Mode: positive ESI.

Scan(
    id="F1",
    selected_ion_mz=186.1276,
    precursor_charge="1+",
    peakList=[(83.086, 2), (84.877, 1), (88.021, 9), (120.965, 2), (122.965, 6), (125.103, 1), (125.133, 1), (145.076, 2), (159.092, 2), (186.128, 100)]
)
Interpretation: Likely inorganic or metal-containing ion. A better scan would help confirm this. Eluted at 705 s.

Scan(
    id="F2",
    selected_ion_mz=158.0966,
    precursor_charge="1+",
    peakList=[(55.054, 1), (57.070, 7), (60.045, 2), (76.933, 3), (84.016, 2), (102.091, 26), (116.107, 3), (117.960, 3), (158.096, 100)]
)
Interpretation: Likely inorganic or metal-containing ion. A better scan would help confirm this. Eluted at 705 s.

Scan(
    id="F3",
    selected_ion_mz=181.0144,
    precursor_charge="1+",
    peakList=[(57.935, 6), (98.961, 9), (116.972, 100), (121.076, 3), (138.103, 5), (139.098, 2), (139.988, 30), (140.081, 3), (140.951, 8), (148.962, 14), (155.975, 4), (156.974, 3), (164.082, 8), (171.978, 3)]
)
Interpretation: Likely inorganic or metal-containing ion. Eluted at 705 s.

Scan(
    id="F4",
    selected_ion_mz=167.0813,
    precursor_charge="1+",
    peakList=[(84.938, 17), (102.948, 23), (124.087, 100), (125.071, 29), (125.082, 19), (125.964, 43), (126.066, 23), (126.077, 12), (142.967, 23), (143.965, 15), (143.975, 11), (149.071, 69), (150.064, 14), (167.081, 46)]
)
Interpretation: Best ion formula, uncertain: C8H11N2O2+. This spectrum alone may not be enough to confirm it. Much of the strong signal is not assigned to this ion. Eluted at 705 s.

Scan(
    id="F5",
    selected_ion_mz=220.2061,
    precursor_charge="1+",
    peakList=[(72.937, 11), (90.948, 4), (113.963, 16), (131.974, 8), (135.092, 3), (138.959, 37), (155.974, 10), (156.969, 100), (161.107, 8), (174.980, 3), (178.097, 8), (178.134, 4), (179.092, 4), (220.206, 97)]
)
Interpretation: Composition C15H26N+; not identified further. A better scan would help confirm this. Much of the strong signal is not assigned to this ion. Eluted at 706 s.

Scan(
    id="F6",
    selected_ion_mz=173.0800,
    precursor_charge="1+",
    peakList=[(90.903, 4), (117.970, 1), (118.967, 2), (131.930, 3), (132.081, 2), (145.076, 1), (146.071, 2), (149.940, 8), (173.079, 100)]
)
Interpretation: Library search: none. No formula scored well. Eluted at 706 s.

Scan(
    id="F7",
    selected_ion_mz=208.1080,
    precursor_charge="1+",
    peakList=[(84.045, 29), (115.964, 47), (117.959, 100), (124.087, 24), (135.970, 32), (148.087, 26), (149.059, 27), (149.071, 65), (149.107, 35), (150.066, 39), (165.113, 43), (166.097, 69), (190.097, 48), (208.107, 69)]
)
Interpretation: Best ion formula, uncertain: C10H14N3O2+. Eluted at 707 s.
Annotated peaks: 208.107 precursor; 190.097 C10H12N3O+ loss of H2O; 166.097 C8H12N3O+ loss of C2H2O; 150.066 C7H8N3O+ loss of C3H6O; 149.107 C9H13N2+ loss of CHNO2; 149.071 C8H9N2O+ loss of C2H5NO; 149.059 C9H9O2+ loss of CH5N3; 148.087 C8H10N3+ loss of C2H4O2; 124.087 C6H10N3+ loss of C4H4O2; 84.045 C4H6NO+
Candidates for C10H13N3O2 [M+H]+, with the chance of each: N-(3-acetamido-5-aminophenyl)acetamide, CC(=O)Nc1cc(N)cc(NC(C)=O)c1, p=10%; N-(3-acetamido-4-aminophenyl)acetamide, CC(=O)Nc1ccc(N)c(NC(C)=O)c1, p=5%; N-(4-acetamido-3-aminophenyl)acetamide, CC(=O)Nc1ccc(NC(C)=O)c(N)c1, p=3%; something else, p=82%

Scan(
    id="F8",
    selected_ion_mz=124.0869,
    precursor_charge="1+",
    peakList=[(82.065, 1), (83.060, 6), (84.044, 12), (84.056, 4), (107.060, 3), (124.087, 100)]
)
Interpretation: Composition C6H10N3+; not identified further. Eluted at 707 s.
Annotated peaks: 124.087 precursor; 107.060 C6H7N2+ loss of NH3; 84.056 C3H6N3+ loss of C3H4; 83.060 C4H7N2+ loss of C2H3N; 82.065 C5H8N+ loss of CH2N2

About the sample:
Mass spectrometer: Q Exactive
Method: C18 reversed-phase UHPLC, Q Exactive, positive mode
Run type: blank
Project: SEED - Rat Cecum
Accession: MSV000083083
